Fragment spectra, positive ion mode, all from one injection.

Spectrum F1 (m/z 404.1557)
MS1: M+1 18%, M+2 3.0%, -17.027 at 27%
{85.0287[2]  147.0443[3]  165.1277[4]  175.0392[20](C10H7O3+)  189.1275[3]  207.0655[100](C11H11O4+)  207.1380[10](C13H19O2+)  225.0760[40](C11H13O5+)}
Result: [M+NH4]+ of C17H22O10; a weak lead is Sinapic acid O-glucoside, COc1cc(C=CC(=O)O)cc(OC)c1OC1OC(CO)C(O)C(O)C1O or something close to it. Observed at 3.2 min. Collision energy 30.
Possible structures for C17H22O10 [M+NH4]+ (probability): Sinapic acid O-glucoside, COc1cc(C=CC(=O)O)cc(OC)c1OC1OC(CO)C(O)C(O)C1O: 0.38 | Sinapoylhexoside, COc1cc(C=CC(=O)OC2OC(CO)C(O)C(O)C2O)cc(OC)c1O: 0.38 | other: 0.24

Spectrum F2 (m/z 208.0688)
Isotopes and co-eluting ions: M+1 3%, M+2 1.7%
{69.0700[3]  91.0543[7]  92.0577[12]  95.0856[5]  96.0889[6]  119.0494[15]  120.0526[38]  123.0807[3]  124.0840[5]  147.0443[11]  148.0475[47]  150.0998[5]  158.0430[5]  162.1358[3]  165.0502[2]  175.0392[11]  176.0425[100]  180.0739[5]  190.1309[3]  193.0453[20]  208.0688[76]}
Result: The ion is C11H11O4+. What was isolated is the M+1 isotope of that ion. Observed at 3.2 min. Collision energy 30.

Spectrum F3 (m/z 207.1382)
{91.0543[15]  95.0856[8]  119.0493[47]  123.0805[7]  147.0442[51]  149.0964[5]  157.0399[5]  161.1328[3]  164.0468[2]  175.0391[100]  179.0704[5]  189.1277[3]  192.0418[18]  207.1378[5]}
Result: Tentative composition C13H19O2+. May be an in-source fragment. Some main peaks are unassigned, so the spectrum may be mixed. The spectrum may be mixed. Observed at 3.2 min. Collision energy 30.

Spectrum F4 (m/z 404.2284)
{147.0442[2]  175.0392[15](C10H7O3+)  189.1276[2]  207.0655[100](C11H11O4+)  207.1378[7](C13H19O2+)  225.0760[41]}
Result: Ion C19H34NO8+, likely [M+NH4]+ of C19H30O8; structure open. The spectrum may be mixed. Observed at 3.2 min. Collision energy 30.

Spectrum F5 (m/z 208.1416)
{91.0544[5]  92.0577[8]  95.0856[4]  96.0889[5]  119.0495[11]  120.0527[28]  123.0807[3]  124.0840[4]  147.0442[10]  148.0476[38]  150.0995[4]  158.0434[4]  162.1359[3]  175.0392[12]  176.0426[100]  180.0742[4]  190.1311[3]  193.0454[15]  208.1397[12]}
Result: The ion is C13H19O2+. What was isolated is the M+1 isotope of that ion. The spectrum may be mixed. Observed at 3.2 min. Collision energy 30.

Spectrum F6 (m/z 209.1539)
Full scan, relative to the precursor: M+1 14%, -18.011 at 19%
{55.0546[48](C4H7+)  81.0700[13](C6H9+)  83.0492[82](C5H7O+)  83.0856[39](C6H11+)  91.0544[15](C7H7+)  93.0701[11](C7H9+)  95.0493[20](C6H7O+)  95.0857[15](C7H11+)  97.0650[24](C6H9O+)  97.1013[10](C7H13+)  107.0856[28](C8H11+)  109.0650[58](C7H9O+)  109.1013[37](C8H13+)  111.0805[13](C7H11O+ loss of C6H10O)  119.0493[18]  120.0525[9]  121.0552[14]  121.1014[24](C9H13+ loss of C4H8O2)  123.1170[17](C9H15+ loss of C4H6O2)  125.0962[36](C8H13O+ loss of C5H8O)  131.0858[11](C10H11+ loss of C3H10O2)  133.1013[31](C10H13+ loss of C3H8O2)  135.0808[10](C9H11O+ loss of C4H10O)  147.0442[12]  149.0495[21]  149.0965[13](C10H13O+ loss of C3H8O)  149.1327[19](C11H17+ loss of C2H4O2)  151.1121[61](C10H15O+ loss of C3H6O)  153.0913[30](C9H13O2+ loss of C4H8)  167.1432[100](C11H19O+ loss of C2H2O)  173.1326[16](C13H17+ loss of 2 H2O)  175.0394[11]  177.0444[61]  191.1437[26](C13H19O+ loss of H2O)  194.0470[16]  209.1540[96](C13H21O2+ (precursor))}
Result: Ion C13H21O2+, likely [M+H]+ of C13H20O2; structure open. Observed at 3.3 min. Collision energy 30.
Possible structures for C13H20O2 [M+H]+ (probability): 3,5,5-trimethyl-4-(3-oxobutyl)cyclohex-2-en-1-one, CC(=O)CCC1C(C)=CC(=O)CC1(C)C: 0.08 | CC(=O)C=CC12OC1(C)CCCC2(C)C: 0.03 | other: 0.89

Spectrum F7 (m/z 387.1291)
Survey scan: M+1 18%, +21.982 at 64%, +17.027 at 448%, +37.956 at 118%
{69.0335[6](C4H5O+)  85.0286[9](C4H5O2+)  85.0649[3]  95.0856[28](C7H11+)  107.0860[4]  113.0597[4](C6H9O2+)  119.0494[4](C8H7O+)  119.0857[7](C9H11+)  121.1015[5](C9H13+)  123.0807[14](C8H11O+)  127.0395[5](C6H7O3+)  135.1174[18](C10H15+)  137.0964[2]  137.1324[7](C10H17+)  147.0440[6](C9H7O2+)  147.1169[10](C11H15+)  149.0963[34](C10H13O+)  151.0765[2]  161.1328[23](C12H17+)  163.1119[6](C11H15O+)  165.1273[4]  175.0393[32](C10H7O3+)  179.1436[4]  189.1277[28](C13H17O+)  207.0656[100](C11H11O4+)  207.1382[36](C13H19O2+)  208.0698[4]  224.0682[27](C11H12O5+•)  225.0722[54]  225.1488[15](C13H21O3+)}
Result: [M+H]+ of C17H22O10; a weak lead is Sinapoylhexoside, COc1cc(C=CC(=O)OC2OC(CO)C(O)C(O)C2O)cc(OC)c1O or something close to it. Observed at 3.3 min. Collision energy 30.
Possible structures for C17H22O10 [M+H]+ (probability): Sinapoylhexoside, COc1cc(C=CC(=O)OC2OC(CO)C(O)C(O)C2O)cc(OC)c1O: 0.24 | Sinapic acid O-glucoside, COc1cc(C=CC(=O)O)cc(OC)c1OC1OC(CO)C(O)C(O)C1O: 0.05 | other: 0.71

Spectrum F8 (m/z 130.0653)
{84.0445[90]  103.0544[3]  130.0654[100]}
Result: The ion is C9H8N+. May be an in-source fragment. The spectrum may be mixed. Observed at 3.2 min. Collision energy 30.

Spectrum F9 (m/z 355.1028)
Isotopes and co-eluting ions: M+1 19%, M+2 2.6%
{133.0287[2]  193.0498[100](C10H9O4+)}
Result: [M+H]+ of C16H18O9; probably Scopolin, COc1cc2ccc(=O)oc2cc1OC1OC(CO)C(O)C(O)C1O or a near isomer. Observed at 3.2 min. Collision energy 30.
Possible structures for C16H18O9 [M+H]+ (probability): Scopolin, COc1cc2ccc(=O)oc2cc1OC1OC(CO)C(O)C(O)C1O: 0.30 | Magnolioside, COc1cc2oc(=O)ccc2cc1OC1OC(CO)C(O)C(O)C1O: 0.03 | other: 0.67

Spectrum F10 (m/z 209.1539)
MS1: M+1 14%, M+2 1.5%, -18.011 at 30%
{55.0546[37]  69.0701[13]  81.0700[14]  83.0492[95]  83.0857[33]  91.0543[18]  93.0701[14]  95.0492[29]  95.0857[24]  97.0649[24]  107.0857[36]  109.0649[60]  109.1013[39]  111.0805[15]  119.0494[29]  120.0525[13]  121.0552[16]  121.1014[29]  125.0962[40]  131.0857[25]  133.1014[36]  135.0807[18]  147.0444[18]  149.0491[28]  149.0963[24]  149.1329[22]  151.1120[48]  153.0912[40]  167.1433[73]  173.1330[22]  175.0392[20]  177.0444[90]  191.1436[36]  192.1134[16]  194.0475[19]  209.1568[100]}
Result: Neutral losses: H2O to 191.1436, 2 H2O to 173.1330, C2H2O to 167.1433, C4H8 to 153.0912. Fragments with one fitting formula: 167.1433 C11H19O+, 153.0912 C9H13O2+, 151.1120 C10H15O+, 149.1329 C11H17+, 149.0963 C10H13O+, 135.0807 C9H11O+, 133.1014 C10H13+, 125.0962 C8H13O+, 121.1014 C9H13+, 111.0805 C7H11O+, 109.1013 C8H13+, 109.0649 C7H9O+, 107.0857 C8H11+, 97.0649 C6H9O+, 95.0857 C7H11+, 95.0492 C6H7O+, 93.0701 C7H9+, 91.0543 C7H7+, 83.0857 C6H11+, 83.0492 C5H7O+, 81.0700 C6H9+, 69.0701 C5H9+, 55.0546 C4H7+. Often a marker: 91.0543 (benzyl or tropylium); isomers are possible. Observed at 3.2 min. Collision energy 30.

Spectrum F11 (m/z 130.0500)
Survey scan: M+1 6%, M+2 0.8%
{84.0446[100](C4H6NO+ loss of CH2O2)  103.0545[3]  130.0502[20](C5H8NO3+ (precursor))}
Result: Ion C5H8NO3+, likely [M+H]+ of C5H7NO3; structure open. Observed at 3.2 min. Collision energy 30.
Possible structures for C5H7NO3 [M+H]+ (probability): Pyroglutamic acid, O=C1CCC(C(=O)O)N1: 0.41 | 2-methylidene-1,3-oxazolidine-4-carboxylic acid, C=C1NC(C(=O)O)CO1: 0.05 | (3-methyl-4-oxoazetidin-2-yl) formate, CC1C(=O)NC1OC=O: 0.04 | other: 0.50

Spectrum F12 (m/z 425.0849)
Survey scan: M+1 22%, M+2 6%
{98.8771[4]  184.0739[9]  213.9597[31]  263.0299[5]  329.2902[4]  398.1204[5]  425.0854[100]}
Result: The ion is C17H22KO10+. This ion alone may not settle the call. Observed at 3.2 min. Collision energy 30.

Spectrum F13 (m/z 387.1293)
{67.0546[4]  69.0336[7](C4H5O+)  85.0285[13](C4H5O2+)  85.0650[10](C5H9O+)  95.0857[56](C7H11+)  97.0287[4]  107.0859[4](C8H11+)  113.0599[14](C6H9O2+)  119.0494[4](C8H7O+)  119.0859[11](C9H11+)  121.1015[7](C9H13+)  123.0806[32](C8H11O+)  127.0393[5](C6H7O3+)  135.1170[30](C10H15+)  137.0963[5](C9H13O+)  137.1329[5](C10H17+)  145.0498[4]  147.0439[6](C9H7O2+)  147.1171[16](C11H15+)  149.0963[39](C10H13O+)  151.0751[6](C9H11O2+)  151.1484[4]  161.1325[35](C12H17+)  163.1117[8](C11H15O+)  165.1281[10](C11H17O+)  171.1171[4](C13H15+)  175.0393[30](C10H7O3+)  179.1437[6](C12H19O+)  189.1276[45](C13H17O+)  207.0655[100](C11H11O4+)  207.1383[85](C13H19O2+)  208.0696[5]  224.0682[24](C11H12O5+•)  225.0723[55]  225.1485[9](C13H21O3+)  369.1180[3]}
Result: [M+H]+ of C17H22O10; a weak lead is Sinapoylhexoside, COc1cc(C=CC(=O)OC2OC(CO)C(O)C(O)C2O)cc(OC)c1O or something close to it. The spectrum may be mixed. Observed at 3.2 min. Collision energy 30.

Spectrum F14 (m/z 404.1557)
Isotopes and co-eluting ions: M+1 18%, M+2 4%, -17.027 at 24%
{147.0441[2]  175.0392[15](C10H7O3+)  207.0656[100](C11H11O4+)  207.1382[7](C13H19O2+)  225.0760[54](C11H13O5+)}
Result: [M+NH4]+ of C17H22O10; a weak lead is Sinapic acid O-glucoside, COc1cc(C=CC(=O)O)cc(OC)c1OC1OC(CO)C(O)C(O)C1O or something close to it. Class: Organooxygen compounds. Observed at 3.2 min. Collision energy 30.
Possible structures for C17H22O10 [M+NH4]+ (probability): Sinapic acid O-glucoside, COc1cc(C=CC(=O)O)cc(OC)c1OC1OC(CO)C(O)C(O)C1O: 0.38 | Sinapoylhexoside, COc1cc(C=CC(=O)OC2OC(CO)C(O)C(O)C2O)cc(OC)c1O: 0.38 | other: 0.24

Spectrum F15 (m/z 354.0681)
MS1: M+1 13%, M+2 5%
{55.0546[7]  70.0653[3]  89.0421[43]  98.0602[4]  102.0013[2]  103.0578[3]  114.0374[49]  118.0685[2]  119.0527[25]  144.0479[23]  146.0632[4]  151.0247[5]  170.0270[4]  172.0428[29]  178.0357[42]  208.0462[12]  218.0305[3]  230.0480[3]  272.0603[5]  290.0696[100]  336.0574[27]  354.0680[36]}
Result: Candidate ion formulas, none certain: C12H20NO7S2+ (score 0.52, explains 97%). Assuming C12H20NO7S2+: peaks explained: 336.0574 C12H18NO6S2+, 290.0696 C11H16NO6S+, 172.0428 C7H10NO2S+, 144.0479 C6H10NOS+, 119.0527 C5H11OS+, 114.0374 C5H8NS+, 98.0602 C5H8NO+, 89.0421 C4H9S+, 55.0546 C4H7+. Neutral losses: H2O to 336.0574, C6H8O6 to 178.0357. Observed at 3.3 min. Collision energy 30.

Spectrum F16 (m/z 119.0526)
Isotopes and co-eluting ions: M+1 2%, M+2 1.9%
{53.0392[1]  55.0546[61](C4H7+ loss of CH4OS)  62.9900[2]  65.0059[11](CH5OS+ loss of C4H6)  65.0388[3](C5H5+ loss of H6OS)  72.0705[2]  77.0055[2]  79.0543[1]  91.0213[3](C3H7OS+ loss of C2H4)  91.0544[60]  103.0551[2]  107.9634[2]  117.0341[2]  117.0696[2]  119.0522[100](C5H11OS+ (precursor))}
Result: Ion C5H11OS+, likely [M+H]+ of C5H10OS; structure open. Observed at 3.2 min. Collision energy 30.

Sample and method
Source: Arabidopsis thaliana
Mass spectrometer: Thermo Q Exactive HF hybrid Orbitrap
Material: plant tissue
Method: HILIC amide, positive mode
Data set: Arabidopsis Nit1 knockout metabolomics
